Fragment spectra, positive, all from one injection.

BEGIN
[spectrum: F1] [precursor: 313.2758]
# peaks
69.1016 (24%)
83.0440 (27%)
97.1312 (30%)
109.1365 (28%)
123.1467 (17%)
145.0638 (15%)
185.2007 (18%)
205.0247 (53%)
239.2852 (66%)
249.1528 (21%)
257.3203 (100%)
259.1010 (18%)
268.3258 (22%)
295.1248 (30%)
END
Ion formula probably C19H37O3+. A better scan would help confirm this. Much of the strong signal is not assigned to this ion. Retention 0.9 min.

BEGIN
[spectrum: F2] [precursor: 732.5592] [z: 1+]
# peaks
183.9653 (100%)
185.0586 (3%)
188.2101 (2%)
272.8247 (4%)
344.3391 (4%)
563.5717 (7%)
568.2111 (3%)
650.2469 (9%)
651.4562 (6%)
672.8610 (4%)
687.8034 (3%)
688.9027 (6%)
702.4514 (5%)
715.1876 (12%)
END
Ranked ion formulas (unconfirmed): C40H79NO8P+ 0.09. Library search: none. Retention 1.7 min.

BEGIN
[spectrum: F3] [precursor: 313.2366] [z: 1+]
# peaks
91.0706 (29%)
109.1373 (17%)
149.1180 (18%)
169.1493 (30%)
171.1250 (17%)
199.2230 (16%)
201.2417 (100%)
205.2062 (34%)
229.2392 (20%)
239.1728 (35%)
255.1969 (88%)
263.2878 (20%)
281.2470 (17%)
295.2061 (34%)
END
Fragments with one fitting formula: 171.1250 C7H15N4O+, 149.1180 C7H17O3+. No confident formula. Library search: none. Retention 2.6 min.

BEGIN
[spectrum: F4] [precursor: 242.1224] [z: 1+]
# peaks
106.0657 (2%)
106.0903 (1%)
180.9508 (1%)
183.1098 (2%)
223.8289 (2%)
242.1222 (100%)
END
Ion formula probably C12H20NO2S+. Retention 2.9 min.

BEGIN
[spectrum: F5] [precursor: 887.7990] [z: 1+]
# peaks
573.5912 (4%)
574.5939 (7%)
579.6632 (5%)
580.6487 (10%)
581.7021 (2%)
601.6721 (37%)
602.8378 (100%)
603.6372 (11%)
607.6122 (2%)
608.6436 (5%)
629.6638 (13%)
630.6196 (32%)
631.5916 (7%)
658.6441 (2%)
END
Ion formula C55H106NaO6+; adduct and structure open. What was isolated is the M+2 isotope of that ion. Retention 29.3 min.

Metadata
Source: Homo sapiens
Acquired on: LTQ Orbitrap Velos
Preparation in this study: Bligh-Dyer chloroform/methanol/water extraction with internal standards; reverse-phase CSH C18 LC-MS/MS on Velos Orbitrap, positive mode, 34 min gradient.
Treatment: viral protein orf7a plasmid
Strain: HEK293T
Time: 48 h
Material: cells
Project: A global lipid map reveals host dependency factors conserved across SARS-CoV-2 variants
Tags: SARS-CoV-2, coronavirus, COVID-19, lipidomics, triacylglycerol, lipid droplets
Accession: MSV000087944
